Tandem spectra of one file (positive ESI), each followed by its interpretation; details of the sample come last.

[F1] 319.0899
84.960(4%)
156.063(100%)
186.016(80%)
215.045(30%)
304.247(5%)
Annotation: Tentatively COC(=O)C(NC(=O)c1cccc(NC=O)c1O)C(C)O (C13H16N2O6, [M+Na]+). Confidence 0.59. RT 2.0 min.
Annotated peaks: 156.063 C5H11NNaO3+; 186.016 C8H5NNaO3+; 215.045 C11H7N2O3+
Possible structures for C13H16N2O6 [M+Na]+ (probability): COC(=O)C(NC(=O)c1cccc(NC=O)c1O)C(C)O (0.59); other (0.41)

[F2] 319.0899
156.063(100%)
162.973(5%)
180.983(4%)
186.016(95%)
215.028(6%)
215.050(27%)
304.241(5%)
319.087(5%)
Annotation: Tentatively COC(=O)C(NC(=O)c1cccc(NC=O)c1O)C(C)O (C13H16N2O6, [M+Na]+). Confidence 0.58. RT 2.1 min.
Annotated peaks: 156.063 C5H11NNaO3+; 186.016 C8H5NNaO3+; 215.028 C5H8N2NaO6+; 319.087 C13H16N2NaO6+ precursor
Possible structures for C13H16N2O6 [M+Na]+ (probability): COC(=O)C(NC(=O)c1cccc(NC=O)c1O)C(C)O (0.58); other (0.42)

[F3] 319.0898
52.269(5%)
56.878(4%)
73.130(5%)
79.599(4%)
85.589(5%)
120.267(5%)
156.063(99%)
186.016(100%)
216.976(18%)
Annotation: Likely COC(=O)C(NC(=O)c1cccc(NC=O)c1O)C(C)O (C13H16N2O6, [M+Na]+). Confidence 0.81. RT 2.1 min.
Annotated peaks: 156.063 C5H11NNaO3+; 186.016 C8H5NNaO3+
Possible structures for C13H16N2O6 [M+Na]+ (probability): COC(=O)C(NC(=O)c1cccc(NC=O)c1O)C(C)O (0.81); other (0.19)

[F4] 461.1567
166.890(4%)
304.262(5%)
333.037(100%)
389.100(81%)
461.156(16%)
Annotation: Best ion formula, uncertain: C25H26NaO7+. Confidence 0.88. RT 5.1 min.
Annotated peaks: 333.037 C17H10NaO6+; 389.100 C21H18NaO6+ (C4H8O lost); 461.156 C25H26NaO7+ precursor

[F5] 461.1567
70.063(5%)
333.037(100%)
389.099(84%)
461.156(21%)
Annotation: Best ion formula, uncertain: C25H26NaO7+. Confidence 0.89. RT 5.1 min.
Annotated peaks: 333.037 C17H10NaO6+; 389.099 C21H18NaO6+ (C4H8O lost); 461.156 C25H26NaO7+ precursor

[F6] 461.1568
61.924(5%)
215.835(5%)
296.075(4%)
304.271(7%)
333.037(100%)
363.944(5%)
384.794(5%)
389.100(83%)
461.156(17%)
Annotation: Best ion formula, uncertain: C25H26NaO7+. Confidence 0.86. RT 5.1 min.
Annotated peaks: 333.037 C17H10NaO6+; 389.100 C21H18NaO6+ (C4H8O lost); 461.156 C25H26NaO7+ precursor

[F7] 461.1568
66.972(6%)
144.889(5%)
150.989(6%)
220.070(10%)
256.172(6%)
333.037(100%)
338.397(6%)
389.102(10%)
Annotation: Best ion formula, uncertain: C25H26NaO7+. Confidence 0.74. RT 5.2 min.
Annotated peaks: 220.070 C10H13NaO4+•; 333.037 C17H10NaO6+

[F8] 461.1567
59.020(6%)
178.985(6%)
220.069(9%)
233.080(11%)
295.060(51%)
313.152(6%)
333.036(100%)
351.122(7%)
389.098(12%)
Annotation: Best ion formula, uncertain: C25H26NaO7+. Confidence 0.68. RT 5.3 min.
Annotated peaks: 233.080 C13H13O4+; 295.060 C17H11O5+; 333.036 C17H10NaO6+; 351.122 C21H19O5+

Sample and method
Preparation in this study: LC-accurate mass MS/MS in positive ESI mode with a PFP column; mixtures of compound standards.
Material: mixture of reference compounds (metabolites and exposome chemicals)
Method: positive ESI, PFP column
Run type: standard
Dataset: 2022 CASMI Contest - Raw Data
Repository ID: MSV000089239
